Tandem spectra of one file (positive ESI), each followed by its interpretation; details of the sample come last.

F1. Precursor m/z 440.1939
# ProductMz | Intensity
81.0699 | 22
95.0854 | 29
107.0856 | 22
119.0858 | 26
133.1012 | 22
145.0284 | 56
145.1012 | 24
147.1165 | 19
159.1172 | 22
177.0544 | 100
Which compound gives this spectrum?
Fragments with one fitting formula: 159.1172 C12H15+, 147.1165 C11H15+, 145.1012 C11H13+, 133.1012 C10H13+, 119.0858 C9H11+, 107.0856 C8H11+, 95.0854 C7H11+, 81.0699 C6H9+. Formula: undetermined. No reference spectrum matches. Retention time: 4.5 min.

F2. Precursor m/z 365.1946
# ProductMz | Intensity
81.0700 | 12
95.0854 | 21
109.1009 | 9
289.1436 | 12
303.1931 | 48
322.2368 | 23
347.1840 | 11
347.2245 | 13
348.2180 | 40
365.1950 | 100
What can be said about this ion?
Neutral losses: H2O to 347.1840. Fragments with one fitting formula: 109.1009 C8H13+, 95.0854 C7H11+, 81.0700 C6H9+. Formula: undetermined. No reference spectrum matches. Retention time: 4.5 min.

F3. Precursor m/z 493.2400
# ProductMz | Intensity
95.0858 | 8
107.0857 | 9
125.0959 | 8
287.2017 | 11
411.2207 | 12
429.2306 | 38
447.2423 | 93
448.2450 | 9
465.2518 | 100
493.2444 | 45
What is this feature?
The ion is C24H38NaO9+. Another ion of the same compound would help confirm this. Retention time: 4.5 min.

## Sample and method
Source: Mus musculus
Acquired on: Q Exactive
Latitude and longitude as deposited: 42.06 N, 87.67 W
Time: post stress
Strain: C57BL/6N
Method: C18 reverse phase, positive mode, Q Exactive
Extract: methanol-water (1:1)
Sleep: sleep deprivation
Material: stool
Treatment: BBS (control)
Dataset: ONR Primary - Stool
Accession: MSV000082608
